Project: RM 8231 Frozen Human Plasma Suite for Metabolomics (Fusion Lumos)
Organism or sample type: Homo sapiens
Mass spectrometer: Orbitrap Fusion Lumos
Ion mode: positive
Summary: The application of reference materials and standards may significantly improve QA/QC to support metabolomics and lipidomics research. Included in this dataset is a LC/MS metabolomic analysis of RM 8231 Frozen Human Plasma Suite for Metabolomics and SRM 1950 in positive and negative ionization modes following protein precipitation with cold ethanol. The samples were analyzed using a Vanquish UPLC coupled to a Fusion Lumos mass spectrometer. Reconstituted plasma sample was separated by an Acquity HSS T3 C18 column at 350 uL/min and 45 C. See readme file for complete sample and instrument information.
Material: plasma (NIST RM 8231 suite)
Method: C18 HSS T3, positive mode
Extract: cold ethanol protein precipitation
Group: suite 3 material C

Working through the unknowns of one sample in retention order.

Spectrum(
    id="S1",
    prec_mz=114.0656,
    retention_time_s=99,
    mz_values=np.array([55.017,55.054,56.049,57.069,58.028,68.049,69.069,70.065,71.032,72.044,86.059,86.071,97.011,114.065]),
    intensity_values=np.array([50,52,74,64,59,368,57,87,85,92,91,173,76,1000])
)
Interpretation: Ion C4H8N3O+, likely [M+H]+ of C4H7N3O; structure open.

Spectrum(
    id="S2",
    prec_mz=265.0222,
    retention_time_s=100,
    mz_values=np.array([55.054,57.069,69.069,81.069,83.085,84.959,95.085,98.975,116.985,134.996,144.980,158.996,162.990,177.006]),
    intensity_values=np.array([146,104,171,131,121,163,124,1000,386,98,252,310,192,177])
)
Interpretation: Likely calcium adduct ion: CaC7H13O8+. This scan alone may not settle the call.

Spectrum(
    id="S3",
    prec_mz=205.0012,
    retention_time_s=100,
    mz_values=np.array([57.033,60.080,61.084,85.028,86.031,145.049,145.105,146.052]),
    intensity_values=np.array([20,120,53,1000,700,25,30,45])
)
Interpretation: Likely calcium adduct ion: CaC5H9O6+. This scan alone may not settle the call.

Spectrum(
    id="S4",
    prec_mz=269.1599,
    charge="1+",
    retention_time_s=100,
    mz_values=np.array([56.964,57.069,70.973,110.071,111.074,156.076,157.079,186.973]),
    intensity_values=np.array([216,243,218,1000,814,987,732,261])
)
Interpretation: Ion C12H21N4O3+, likely [M+H]+ of C12H20N4O3; structure open. Much of the strong signal is not assigned to this ion.

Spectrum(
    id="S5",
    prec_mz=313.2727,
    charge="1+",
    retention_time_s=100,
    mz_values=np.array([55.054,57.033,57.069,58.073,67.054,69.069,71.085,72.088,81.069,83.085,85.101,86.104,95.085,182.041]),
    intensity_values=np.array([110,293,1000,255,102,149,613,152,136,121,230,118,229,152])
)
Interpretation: Likely the lipid MG 16:0 (C19H38O4, [M+H-H2O]+).
Assigned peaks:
  95.085 C7H11+
  85.101 C6H13+
  83.085 C6H11+
  81.069 C6H9+
  71.085 C5H11+
  69.069 C5H9+
  67.054 C5H7+
  57.069 C4H9+
  57.033 C3H5O+
  55.054 C4H7+

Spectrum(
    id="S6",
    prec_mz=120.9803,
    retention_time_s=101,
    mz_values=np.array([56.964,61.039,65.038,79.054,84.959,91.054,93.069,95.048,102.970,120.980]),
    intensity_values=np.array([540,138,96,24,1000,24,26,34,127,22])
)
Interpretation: Likely calcium adduct ion: CaCH5O4+.

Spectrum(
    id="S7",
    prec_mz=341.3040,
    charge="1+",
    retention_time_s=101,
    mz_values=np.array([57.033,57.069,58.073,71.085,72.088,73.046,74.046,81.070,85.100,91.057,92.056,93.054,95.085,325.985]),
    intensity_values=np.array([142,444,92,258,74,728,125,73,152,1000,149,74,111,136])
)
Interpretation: The ion is C21H41O3+. This scan alone may not settle the call. Much of the strong signal is not assigned to this ion.

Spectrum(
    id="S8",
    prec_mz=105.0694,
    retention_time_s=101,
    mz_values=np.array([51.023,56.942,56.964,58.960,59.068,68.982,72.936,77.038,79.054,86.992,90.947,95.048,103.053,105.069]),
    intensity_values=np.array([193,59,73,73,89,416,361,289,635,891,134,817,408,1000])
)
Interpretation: Tentative composition C8H9+.

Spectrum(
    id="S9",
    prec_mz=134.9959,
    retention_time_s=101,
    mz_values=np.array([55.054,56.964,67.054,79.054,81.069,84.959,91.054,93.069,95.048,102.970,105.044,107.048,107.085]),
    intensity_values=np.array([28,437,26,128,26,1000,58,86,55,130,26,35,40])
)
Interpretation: Likely calcium adduct ion: CaC2H7O4+.

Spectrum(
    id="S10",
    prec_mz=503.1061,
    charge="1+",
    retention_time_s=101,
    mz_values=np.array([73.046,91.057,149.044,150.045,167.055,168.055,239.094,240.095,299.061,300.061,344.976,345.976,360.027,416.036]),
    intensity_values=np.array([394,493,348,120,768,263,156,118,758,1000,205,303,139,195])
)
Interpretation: Reads as siloxane background ion.

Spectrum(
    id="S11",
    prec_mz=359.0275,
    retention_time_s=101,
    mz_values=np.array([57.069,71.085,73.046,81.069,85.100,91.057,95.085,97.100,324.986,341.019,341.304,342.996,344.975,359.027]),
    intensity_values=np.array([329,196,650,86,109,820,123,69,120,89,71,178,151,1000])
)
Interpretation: Small ions: 97.100 C7H13+, 95.085 C7H11+, 85.100 C6H13+, 81.069 C6H9+, 71.085 C5H11+, 57.069 C4H9+. Formula: undetermined. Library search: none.

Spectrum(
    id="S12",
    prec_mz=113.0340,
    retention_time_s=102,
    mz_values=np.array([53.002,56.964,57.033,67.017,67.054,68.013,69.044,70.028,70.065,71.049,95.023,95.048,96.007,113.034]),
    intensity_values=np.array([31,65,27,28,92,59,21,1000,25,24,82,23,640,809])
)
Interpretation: Tentatively Uracil, O=c1cc[nH]c(=O)[nH]1 (C4H4N2O2, [M+H]+). Class: Diazines.
Ranked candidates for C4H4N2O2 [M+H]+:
  Uracil, O=c1cc[nH]c(=O)[nH]1, p=0.61
  other, p=0.39
Assigned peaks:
  113.034 C4H5N2O2+ precursor
  96.007 C4H2NO2+
  95.023 C4H3N2O+
  70.028 C3H4NO+
  68.013 C3H2NO+

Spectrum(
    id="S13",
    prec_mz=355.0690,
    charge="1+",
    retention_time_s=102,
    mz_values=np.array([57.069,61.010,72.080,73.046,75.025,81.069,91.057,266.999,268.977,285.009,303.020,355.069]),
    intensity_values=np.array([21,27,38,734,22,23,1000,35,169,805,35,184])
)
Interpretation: Reads as siloxane background ion.

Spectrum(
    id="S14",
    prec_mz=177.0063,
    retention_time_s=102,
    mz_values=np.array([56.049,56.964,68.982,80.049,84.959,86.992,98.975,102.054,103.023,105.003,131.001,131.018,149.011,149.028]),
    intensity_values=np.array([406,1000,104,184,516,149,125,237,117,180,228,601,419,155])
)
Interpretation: Reads as metal adduct ion.

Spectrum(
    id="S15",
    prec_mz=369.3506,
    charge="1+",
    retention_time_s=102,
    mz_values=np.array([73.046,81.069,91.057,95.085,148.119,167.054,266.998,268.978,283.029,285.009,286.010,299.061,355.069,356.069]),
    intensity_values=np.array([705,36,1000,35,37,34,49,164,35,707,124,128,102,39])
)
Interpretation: Reads as siloxane background ion.

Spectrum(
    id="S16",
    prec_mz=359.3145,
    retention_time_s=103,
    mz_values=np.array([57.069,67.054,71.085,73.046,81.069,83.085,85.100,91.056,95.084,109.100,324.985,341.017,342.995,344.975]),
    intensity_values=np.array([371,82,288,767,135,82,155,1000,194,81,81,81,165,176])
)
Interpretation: The ion is C21H43O4+.

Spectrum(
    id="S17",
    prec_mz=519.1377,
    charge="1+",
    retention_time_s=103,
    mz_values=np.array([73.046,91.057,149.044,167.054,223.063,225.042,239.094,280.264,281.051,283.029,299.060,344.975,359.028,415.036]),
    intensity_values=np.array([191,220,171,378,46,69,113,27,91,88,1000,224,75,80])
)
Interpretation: Reads as siloxane background ion.

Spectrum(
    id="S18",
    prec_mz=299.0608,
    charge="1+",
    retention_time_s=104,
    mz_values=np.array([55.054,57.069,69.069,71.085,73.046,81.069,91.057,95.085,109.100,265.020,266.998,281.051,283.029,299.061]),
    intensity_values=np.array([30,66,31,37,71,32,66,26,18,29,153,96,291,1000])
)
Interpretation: Small ions: 95.085 C7H11+, 81.069 C6H9+, 71.085 C5H11+, 69.069 C5H9+, 57.069 C4H9+, 55.054 C4H7+. Formula: undetermined. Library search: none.

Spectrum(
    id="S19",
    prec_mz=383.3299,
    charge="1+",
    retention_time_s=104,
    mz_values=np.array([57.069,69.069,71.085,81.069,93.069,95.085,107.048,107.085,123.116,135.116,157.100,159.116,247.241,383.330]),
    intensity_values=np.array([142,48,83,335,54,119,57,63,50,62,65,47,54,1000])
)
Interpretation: [M+H]+ of C27H42O; a weak lead is 3,5-cholestadien-7-one, CC(C)CCCC(C)C1CCC2C3C(=O)C=C4C=CCCC4(C)C3CCC12C or something close to it. Class: Steroids and steroid derivatives.
Ranked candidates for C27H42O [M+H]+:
  3,5-cholestadien-7-one, CC(C)CCCC(C)C1CCC2C3C(=O)C=C4C=CCCC4(C)C3CCC12C, p=0.41
  CC(C)CCCC(C)C1CCC2C3=CC=C4CC(=O)CCC4(C)C3CCC21C, p=0.20
  CC(C)CCCC(C)C1CCC2C3=CC(=O)C4CC=CCC4(C)C3CCC21C, p=0.06
  other, p=0.33
Assigned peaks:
  383.330 C27H43O+ precursor
  247.241 C18H31+
  159.116 C12H15+
  157.100 C12H13+
  135.116 C10H15+
  123.116 C9H15+
  107.085 C8H11+
  107.048 C7H7O+
  95.085 C7H11+
  93.069 C7H9+
  81.069 C6H9+
  71.085 C5H11+
  69.069 C5H9+
  57.069 C4H9+

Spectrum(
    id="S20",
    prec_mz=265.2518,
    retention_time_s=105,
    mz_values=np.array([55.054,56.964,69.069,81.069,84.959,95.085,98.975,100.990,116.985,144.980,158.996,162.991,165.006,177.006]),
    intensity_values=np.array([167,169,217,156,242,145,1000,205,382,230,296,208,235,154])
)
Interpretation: The ion is C18H33O+. Much of the strong signal is not assigned to this ion.

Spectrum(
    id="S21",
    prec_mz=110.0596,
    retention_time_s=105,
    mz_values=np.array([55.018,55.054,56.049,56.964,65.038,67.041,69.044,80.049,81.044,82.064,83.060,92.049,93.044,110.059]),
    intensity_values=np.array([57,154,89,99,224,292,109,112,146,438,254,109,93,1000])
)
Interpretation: Ion C6H8NO+, likely [M+H]+ of C6H7NO; structure open.
Assigned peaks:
  110.059 C6H8NO+ precursor
  92.049 C6H6N+
  82.064 C5H8N+
  80.049 C5H6N+
  65.038 C5H5+
  56.049 C3H6N+
  55.054 C4H7+
  55.018 C3H3O+

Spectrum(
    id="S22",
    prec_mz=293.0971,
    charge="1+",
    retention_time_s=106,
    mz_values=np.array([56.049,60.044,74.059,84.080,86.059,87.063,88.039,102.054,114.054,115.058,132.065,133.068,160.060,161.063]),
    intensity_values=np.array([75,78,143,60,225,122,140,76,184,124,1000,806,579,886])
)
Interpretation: [M+H]+ of C10H16N2O8, probably EDTA, O=C(O)CN(CCN(CC(=O)O)CC(=O)O)CC(=O)O. Class: Carboxylic acids and derivatives.
Ranked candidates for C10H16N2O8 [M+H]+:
  EDTA, O=C(O)CN(CCN(CC(=O)O)CC(=O)O)CC(=O)O, p=0.89
  other, p=0.11
Assigned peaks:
  160.060 C6H10NO4+ from *CCN(CC(=O)O)CC(=O)O
  132.065 C5H10NO3+
  114.054 C5H8NO2+
  102.054 C4H8NO2+
  88.039 C3H6NO2+
  86.059 C4H8NO+
  84.080 C5H10N+
  74.059 C3H8NO+
  60.044 C2H6NO+
  56.049 C3H6N+

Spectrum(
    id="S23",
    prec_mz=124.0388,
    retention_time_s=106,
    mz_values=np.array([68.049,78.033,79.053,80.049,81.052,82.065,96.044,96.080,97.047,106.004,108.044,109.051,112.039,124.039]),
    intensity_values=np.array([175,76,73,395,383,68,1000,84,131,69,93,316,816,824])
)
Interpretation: Ion C6H6NO2+, likely [M+H]+ of C6H5NO2; structure open.
Assigned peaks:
  124.039 C6H6NO2+ precursor
  96.044 C5H6NO+
  80.049 C5H6N+
  78.033 C5H4N+
  68.049 C4H6N+

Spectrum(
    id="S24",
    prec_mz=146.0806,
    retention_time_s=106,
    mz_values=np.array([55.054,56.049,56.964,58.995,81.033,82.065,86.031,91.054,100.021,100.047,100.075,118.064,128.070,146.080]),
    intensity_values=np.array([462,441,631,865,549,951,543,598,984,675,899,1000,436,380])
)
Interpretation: The ion is C6H12NO3+. This scan alone may not settle the call.

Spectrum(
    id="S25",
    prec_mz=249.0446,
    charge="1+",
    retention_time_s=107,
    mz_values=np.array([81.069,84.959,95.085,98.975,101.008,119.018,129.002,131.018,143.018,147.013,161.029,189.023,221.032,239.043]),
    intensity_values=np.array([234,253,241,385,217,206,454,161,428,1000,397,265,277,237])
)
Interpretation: Neutral losses: C2H4O2 to 189.023. Formula: undetermined. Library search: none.

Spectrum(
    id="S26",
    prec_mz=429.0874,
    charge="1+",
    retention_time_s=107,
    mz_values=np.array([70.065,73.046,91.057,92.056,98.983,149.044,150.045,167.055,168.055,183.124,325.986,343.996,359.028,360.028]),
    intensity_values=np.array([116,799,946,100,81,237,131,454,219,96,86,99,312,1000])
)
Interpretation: Reads as siloxane background ion. This scan alone may not settle the call.

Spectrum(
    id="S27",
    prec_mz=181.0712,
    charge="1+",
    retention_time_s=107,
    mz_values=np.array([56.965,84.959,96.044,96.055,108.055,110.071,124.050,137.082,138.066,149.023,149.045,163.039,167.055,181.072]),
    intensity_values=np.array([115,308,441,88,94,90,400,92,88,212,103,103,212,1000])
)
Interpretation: Ion C7H9N4O2+, likely [M+H]+ of C7H8N4O2; structure open.
Ranked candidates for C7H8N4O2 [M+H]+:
  Theobromine, Cn1cnc2c1c(=O)[nH]c(=O)n2C, p=0.30
  Theophylline, Cn1c(=O)c2[nH]cnc2n(C)c1=O, p=0.18
  1,7-dimethyl-3-oxidopurin-3-ium-2-one, Cn1cc2c(ncn2C)[n+]([O-])c1=O, p=0.07
  Paraxanthine, Cn1c(O)nc2ncn(C)c2c1=O, p=0.04
  Cn1c(O)nc2c1cnc(=O)n2C (in silico), p=0.03
  other, p=0.38
Assigned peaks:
  181.072 C7H9N4O2+ precursor
  167.055 C6H7N4O2+
  149.045 C6H5N4O+
  138.066 C6H8N3O+
  137.082 C6H9N4+
  124.050 C5H6N3O+
  110.071 C5H8N3+
  108.055 C5H6N3+
  96.055 C4H6N3+
  96.044 C5H6NO+

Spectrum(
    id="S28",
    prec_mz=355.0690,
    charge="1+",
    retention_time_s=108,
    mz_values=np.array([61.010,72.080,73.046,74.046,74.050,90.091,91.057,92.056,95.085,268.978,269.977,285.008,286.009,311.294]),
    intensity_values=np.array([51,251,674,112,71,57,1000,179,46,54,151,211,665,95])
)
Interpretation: Small ions: 90.091 C4H12NO+, 72.080 C4H10N+. Formula: undetermined. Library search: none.

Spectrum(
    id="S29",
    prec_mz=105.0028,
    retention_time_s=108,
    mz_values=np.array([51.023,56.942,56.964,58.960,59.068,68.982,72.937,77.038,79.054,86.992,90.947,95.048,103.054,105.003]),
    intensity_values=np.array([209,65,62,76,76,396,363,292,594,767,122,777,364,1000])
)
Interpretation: Neutral losses: H2O to 86.992, 2 H2O to 68.982. Formula: undetermined. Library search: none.
